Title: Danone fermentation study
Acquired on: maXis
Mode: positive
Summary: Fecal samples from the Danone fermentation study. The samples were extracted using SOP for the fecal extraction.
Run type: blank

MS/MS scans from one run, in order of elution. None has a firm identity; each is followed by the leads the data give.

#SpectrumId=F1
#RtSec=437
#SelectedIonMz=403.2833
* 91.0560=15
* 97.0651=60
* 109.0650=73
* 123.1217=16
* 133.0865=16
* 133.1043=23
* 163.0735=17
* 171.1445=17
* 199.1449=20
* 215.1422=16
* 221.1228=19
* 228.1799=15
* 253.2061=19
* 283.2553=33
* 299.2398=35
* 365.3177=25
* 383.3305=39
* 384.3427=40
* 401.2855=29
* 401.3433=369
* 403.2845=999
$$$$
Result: Tentative composition C25H39O4+. This scan alone may not settle the call.

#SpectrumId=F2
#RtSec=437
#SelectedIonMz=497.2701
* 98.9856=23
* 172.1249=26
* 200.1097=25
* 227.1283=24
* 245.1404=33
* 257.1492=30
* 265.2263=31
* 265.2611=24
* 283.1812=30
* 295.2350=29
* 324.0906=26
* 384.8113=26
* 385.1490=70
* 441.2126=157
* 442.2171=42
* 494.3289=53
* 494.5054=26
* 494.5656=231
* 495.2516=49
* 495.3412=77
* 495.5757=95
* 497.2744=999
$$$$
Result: Tentative composition C28H42NaO4S+. This scan alone may not settle the call.

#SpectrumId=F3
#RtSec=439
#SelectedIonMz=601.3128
* 179.0686=67 C8H12NaO3+
* 259.0354=54 C8H13NaO6P+
* 315.0979=174 C12H21NaO6P+
* 316.0983=18
* 409.2622=38
* 409.7661=22
* 410.2605=9
* 410.7599=17
* 443.1831=12 C19H33NaO8P+
* 445.1961=11 C19H35NaO8P+
* 453.1642=10
* 471.1779=37 C20H33NaO9P+
* 499.2435=42 C23H41NaO8P+
* 500.2495=14
* 501.2577=19
* 502.2555=10
* 527.2395=62 C24H41NaO9P+
* 528.2393=13
* 545.2520=79 C24H43NaO10P+
* 546.2589=11
* 599.4174=10
* 601.3136=999 C28H51NaO10P+ precursor
$$$$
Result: Likely formula C28H51O10P ([M+Na]+, ion C28H51NaO10P+). Confidence 0.82.

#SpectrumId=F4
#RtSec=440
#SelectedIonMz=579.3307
* 145.0067=117 C5H6O3P+
* 152.9958=134 C3H6O5P+
* 162.9804=103 C4H4O5P+
* 180.9908=522 C4H6O6P+
* 188.9965=177 C6H6O5P+
* 207.0065=103 C6H8O6P+
* 216.9914=229 C7H6O6P+
* 219.0055=94 C7H8O6P+
* 235.0014=635 C7H8O7P+
* 237.0533=88 C8H14O6P+
* 244.9867=266 C8H6O7P+
* 262.9964=999 C8H8O8P+
* 264.0004=101
* 293.1164=93 C12H22O6P+
* 319.0592=127
* 375.1209=88
* 449.1963=453 C20H34O9P+
* 450.1968=101
* 505.2580=341 C24H42O9P+
* 506.2616=114
* 523.2681=161 C24H44O10P+
* 579.3309=635 C28H52O10P+ precursor
$$$$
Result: Tentative composition C28H52O10P+. Confidence 0.67.

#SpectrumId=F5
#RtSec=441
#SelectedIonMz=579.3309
* 145.0056=98 C5H6O3P+
* 152.9966=122 C3H6O5P+
* 162.9812=114
* 180.9911=541 C4H6O6P+
* 188.9954=155 C6H6O5P+
* 199.0015=98 C4H8O7P+
* 207.0067=94 C6H8O6P+
* 216.9910=211 C7H6O6P+
* 219.0050=96 C7H8O6P+
* 235.0013=553 C7H8O7P+
* 237.0520=90 C8H14O6P+
* 244.9858=224 C8H6O7P+
* 262.9961=999 C8H8O8P+
* 263.9984=87
* 293.1161=78 C12H22O6P+
* 319.0584=160
* 375.1234=98
* 449.1949=464 C20H34O9P+
* 450.2007=94
* 505.2573=347 C24H42O9P+
* 523.2672=195 C24H44O10P+
* 579.3300=569 C28H52O10P+ precursor
$$$$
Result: Tentative composition C28H52O10P+. Confidence 0.67.

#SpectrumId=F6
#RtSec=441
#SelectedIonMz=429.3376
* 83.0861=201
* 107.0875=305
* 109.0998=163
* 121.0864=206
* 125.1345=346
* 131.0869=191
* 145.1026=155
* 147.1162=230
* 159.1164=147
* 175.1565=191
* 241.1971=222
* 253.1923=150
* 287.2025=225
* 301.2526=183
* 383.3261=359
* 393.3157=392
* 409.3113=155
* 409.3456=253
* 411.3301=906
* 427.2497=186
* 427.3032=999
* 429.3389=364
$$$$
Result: Ion formula C28H45O3+; adduct and structure open.

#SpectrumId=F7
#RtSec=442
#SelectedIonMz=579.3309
* 145.0062=104 C5H6O3P+
* 152.9960=150 C3H6O5P+
* 162.9801=106 C4H4O5P+
* 180.9907=499 C4H6O6P+
* 188.9957=167 C6H6O5P+
* 207.0071=102 C6H8O6P+
* 216.9909=193 C7H6O6P+
* 235.0013=499 C7H8O7P+
* 237.0532=136 C8H14O6P+
* 244.9857=211 C8H6O7P+
* 262.9964=999 C8H8O8P+
* 293.1158=139 C12H22O6P+
* 319.0581=156
* 349.1796=109 C16H30O6P+
* 375.1207=155
* 393.1315=118 C16H26O9P+
* 449.1950=716 C20H34O9P+
* 450.1983=134
* 505.2574=588 C24H42O9P+
* 506.2613=118
* 523.2675=274 C24H44O10P+
* 579.3307=967 C28H52O10P+ precursor
$$$$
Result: Tentative composition C28H52O10P+. Confidence 0.67.

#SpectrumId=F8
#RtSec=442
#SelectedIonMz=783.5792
* 355.2653=999 C24H35O2+
* 356.2676=223
* 357.2812=193 C24H37O2+
* 358.2849=50
* 373.2751=62 C24H37O3+
* 729.5502=102 C48H73O5+
* 730.5534=57
* 747.5599=102 C48H75O6+
* 748.5607=56
* 765.5703=107 C48H77O7+
* 766.5739=52
$$$$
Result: [M+H]+ of C48H78O8; a weak lead is CC(CCC(=O)O)C1CCC2C3C(O)CC4CC(OC(=O)CCC(C)C5CCC6C7C(O)CC8CC(O)CCC8(C)C7CC(O)C56C)CCC4(C)C3CCC12C or something close to it. Confidence 0.51.
Chance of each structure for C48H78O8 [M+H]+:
  CC(CCC(=O)O)C1CCC2C3C(O)CC4CC(OC(=O)CCC(C)C5CCC6C7C(O)CC8CC(O)CCC8(C)C7CC(O)C56C)CCC4(C)C3CCC12C 0.42
  CC(CCC(=O)OC1CCC2(C)C(C1)CC(O)C1C2CC(O)C2(C)C(C(C)CCC(=O)O)CCC12)C1CCC2C3CCC4CC(O)CCC4(C)C3CC(O)C12C 0.12
  CC(CCC(=O)OC1CCC2(C)C(C1)CC(O)C1C2CC(O)C2(C)C(C(C)CCC(=O)O)CCC12)C1CCC2C3C(O)CC4CC(O)CCC4(C)C3CCC12C 0.07
  something else 0.39

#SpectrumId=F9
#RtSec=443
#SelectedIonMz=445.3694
* 137.0971=73 C9H13O+
* 149.0975=374 C10H13O+
* 151.0766=71 C9H11O2+
* 163.1126=58 C11H15O+
* 165.0920=879 C10H13O2+
* 166.0936=144
* 175.1074=64
* 177.0910=198 C11H13O2+
* 189.1284=58 C13H17O+
* 191.1101=53
* 203.1072=62 C13H15O2+
* 205.1236=132 C13H17O2+
* 206.1306=85
* 219.1321=129
* 231.1405=101 C15H19O2+
* 427.2747=65
* 427.3579=999 C29H47O2+
* 428.3551=166
* 429.3384=309 C28H45O3+
* 443.3371=61
* 443.3923=106
* 445.3639=80
$$$$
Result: Ion formula C29H49O3+; adduct and structure open. This scan alone may not settle the call. Confidence 0.93.

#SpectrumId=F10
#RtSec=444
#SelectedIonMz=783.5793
* 133.1050=50
* 159.1191=42
* 195.1397=44 C12H19O2+
* 213.1627=42
* 337.2543=68 C24H33O+
* 355.2643=999 C24H35O2+
* 356.2680=253
* 357.2788=444 C24H37O2+
* 358.2821=96
* 373.2736=174 C24H37O3+
* 374.2784=46
* 711.5422=51 C48H71O4+
* 729.5422=120
* 730.5446=85
* 747.5566=153 C48H75O6+
* 748.5573=105
* 765.5695=106 C48H77O7+
* 766.5792=63
* 767.5730=41
$$$$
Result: [M+H]+ of C48H78O8; a weak lead is CC(CCC(=O)O)C1CCC2C3C(O)CC4CC(OC(=O)CCC(C)C5CCC6C7C(O)CC8CC(O)CCC8(C)C7CC(O)C56C)CCC4(C)C3CCC12C or something close to it. Confidence 0.51.
Chance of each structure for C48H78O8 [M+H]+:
  CC(CCC(=O)O)C1CCC2C3C(O)CC4CC(OC(=O)CCC(C)C5CCC6C7C(O)CC8CC(O)CCC8(C)C7CC(O)C56C)CCC4(C)C3CCC12C 0.42
  CC(CCC(=O)OC1CCC2(C)C(C1)CC(O)C1C2CC(O)C2(C)C(C(C)CCC(=O)O)CCC12)C1CCC2C3CCC4CC(O)CCC4(C)C3CC(O)C12C 0.12
  CC(CCC(=O)OC1CCC2(C)C(C1)CC(O)C1C2CC(O)C2(C)C(C(C)CCC(=O)O)CCC12)C1CCC2C3C(O)CC4CC(O)CCC4(C)C3CCC12C 0.07
  something else 0.39

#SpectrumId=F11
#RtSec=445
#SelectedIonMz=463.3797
* 135.1159=43
* 165.0919=598 C10H13O2+
* 166.0944=77
* 177.0925=83 C11H13O2+
* 205.1198=99
* 427.3577=999 C29H47O2+
* 428.3617=343
$$$$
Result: Tentative composition C29H51O4+. This scan alone may not settle the call. Confidence 0.82.

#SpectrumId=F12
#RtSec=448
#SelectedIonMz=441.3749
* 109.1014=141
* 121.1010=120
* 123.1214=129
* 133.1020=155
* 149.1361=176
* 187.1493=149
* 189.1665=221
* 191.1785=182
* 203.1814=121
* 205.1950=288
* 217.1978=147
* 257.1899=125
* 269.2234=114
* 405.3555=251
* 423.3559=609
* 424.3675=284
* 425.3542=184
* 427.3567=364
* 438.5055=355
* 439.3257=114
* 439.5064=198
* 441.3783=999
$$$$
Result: Ion formula C30H49O2+; adduct and structure open.

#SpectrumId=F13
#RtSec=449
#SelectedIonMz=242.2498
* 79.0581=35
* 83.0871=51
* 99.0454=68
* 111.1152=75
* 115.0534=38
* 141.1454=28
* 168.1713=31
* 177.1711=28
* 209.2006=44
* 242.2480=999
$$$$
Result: Ion formula C15H32NO+; adduct and structure open. This scan alone may not settle the call.

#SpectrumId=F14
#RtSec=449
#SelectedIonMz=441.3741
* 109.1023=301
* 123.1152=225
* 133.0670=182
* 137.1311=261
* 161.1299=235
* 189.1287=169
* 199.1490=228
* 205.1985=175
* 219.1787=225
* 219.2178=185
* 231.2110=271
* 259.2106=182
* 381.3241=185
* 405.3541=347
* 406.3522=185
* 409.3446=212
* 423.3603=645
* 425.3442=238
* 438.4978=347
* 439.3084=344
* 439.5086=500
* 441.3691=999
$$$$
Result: Precursor loses 2 H2O to 405.3541. By mass alone: 109.1023 C8H13+.

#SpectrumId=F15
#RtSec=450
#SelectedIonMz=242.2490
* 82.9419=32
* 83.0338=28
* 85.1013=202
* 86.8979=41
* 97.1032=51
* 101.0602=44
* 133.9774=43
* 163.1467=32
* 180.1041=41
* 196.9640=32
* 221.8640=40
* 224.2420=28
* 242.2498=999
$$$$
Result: Tentative composition C15H32NO+.

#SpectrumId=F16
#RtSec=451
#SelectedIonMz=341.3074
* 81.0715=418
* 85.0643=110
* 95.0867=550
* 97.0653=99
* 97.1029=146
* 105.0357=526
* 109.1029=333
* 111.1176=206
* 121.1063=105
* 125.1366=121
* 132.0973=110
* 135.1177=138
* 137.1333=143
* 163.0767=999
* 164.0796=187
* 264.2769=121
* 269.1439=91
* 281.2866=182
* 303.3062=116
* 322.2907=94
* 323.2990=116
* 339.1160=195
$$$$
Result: Tentative composition C21H41O3+.

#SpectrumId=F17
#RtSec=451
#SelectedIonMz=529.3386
* 151.0791=107
* 177.0565=581 C10H9O3+
* 179.0707=210 C10H11O3+
* 180.0735=82
* 205.0512=97 C11H9O4+
* 207.0646=211
* 223.0607=850 C11H11O5+
* 224.0625=80
* 241.0717=227 C11H13O6+
* 251.0554=999 C12H11O6+
* 252.0585=145
* 269.0631=179
* 279.1208=108
* 281.1407=96 C15H21O5+
* 307.1176=163
* 325.1294=704
* 326.1360=91
* 353.2021=99
* 381.1934=700
* 382.1981=191
* 455.2639=177 C24H39O8+
* 527.3843=92
$$$$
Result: Tentative composition C28H49O9+. Confidence 0.68.

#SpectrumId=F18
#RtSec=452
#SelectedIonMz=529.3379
* 149.0611=89 C9H9O2+
* 151.0751=173 C9H11O2+
* 169.0520=162
* 177.0563=761 C10H9O3+
* 178.0601=89
* 179.0728=190
* 195.0685=226
* 205.0521=155 C11H9O4+
* 207.0676=163 C11H11O4+
* 223.0613=871 C11H11O5+
* 241.0718=141 C11H13O6+
* 251.0571=847 C12H11O6+
* 252.0614=100
* 269.0665=343 C12H13O7+
* 279.1248=119 C15H19O5+
* 297.1379=94
* 307.1216=174
* 325.1281=999
* 326.1321=179
* 353.1965=91 C19H29O6+
* 381.1932=808
* 382.1932=179
$$$$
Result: Tentative composition C28H49O9+. Confidence 0.68.

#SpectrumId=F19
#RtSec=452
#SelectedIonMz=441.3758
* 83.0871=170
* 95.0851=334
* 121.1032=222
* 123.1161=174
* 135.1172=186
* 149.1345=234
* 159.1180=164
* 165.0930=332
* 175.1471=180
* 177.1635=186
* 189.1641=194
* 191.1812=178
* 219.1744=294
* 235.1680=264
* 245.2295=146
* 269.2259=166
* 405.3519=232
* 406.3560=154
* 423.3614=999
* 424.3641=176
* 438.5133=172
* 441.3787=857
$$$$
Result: Tentative formulas, best first: C30H49O2+ 0.87. Assuming C30H49O2+: main product ions: 423.3614 C30H47O+, 405.3519 C30H45+, 269.2259 C20H29+, 219.1744 C15H23O+, 191.1812 C14H23+, 189.1641 C14H21+, 177.1635 C13H21+, 165.0930 C10H13O2+, 159.1180 C12H15+, 135.1172 C10H15+, 95.0851 C7H11+, 83.0871 C6H11+.

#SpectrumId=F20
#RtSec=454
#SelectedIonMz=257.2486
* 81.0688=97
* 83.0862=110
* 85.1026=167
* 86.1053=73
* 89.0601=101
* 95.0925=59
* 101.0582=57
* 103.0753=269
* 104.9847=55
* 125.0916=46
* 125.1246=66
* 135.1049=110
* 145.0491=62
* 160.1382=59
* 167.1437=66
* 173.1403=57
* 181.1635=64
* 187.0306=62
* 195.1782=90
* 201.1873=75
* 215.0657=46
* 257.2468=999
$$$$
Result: Likely formula C16H32O2 ([M+H]+, ion C16H33O2+).

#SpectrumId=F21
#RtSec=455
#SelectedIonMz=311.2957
* 81.0704=225 C6H9+
* 83.0865=260 C6H11+
* 85.1030=150
* 93.0707=125 C7H9+
* 95.0863=304 C7H11+
* 97.0653=140 C6H9O+
* 97.1013=307 C7H13+
* 111.1168=156 C8H15+
* 121.1032=278
* 123.1156=135
* 125.0977=162 C8H13O+
* 135.1159=258
* 139.1142=258
* 149.1365=144
* 163.1515=210
* 247.2443=726 C18H31+
* 248.2467=154
* 265.2523=880 C18H33O+
* 266.2597=295
* 270.2811=869
* 271.2892=132
* 311.2962=999 C20H39O2+ precursor
$$$$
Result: Likely the lipid FA 18:1 ethyl ester (C20H38O2, [M+H]+). This scan alone may not settle the call. Confidence 0.70.

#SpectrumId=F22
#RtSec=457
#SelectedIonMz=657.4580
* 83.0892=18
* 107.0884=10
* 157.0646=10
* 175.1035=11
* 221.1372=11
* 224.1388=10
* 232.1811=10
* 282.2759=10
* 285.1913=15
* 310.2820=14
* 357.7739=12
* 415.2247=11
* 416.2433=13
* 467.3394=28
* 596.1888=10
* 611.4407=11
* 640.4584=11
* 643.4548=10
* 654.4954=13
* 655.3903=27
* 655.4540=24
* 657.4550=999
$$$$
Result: Ion formula C34H66NaO10+; adduct and structure open. This ion alone may not settle the call.
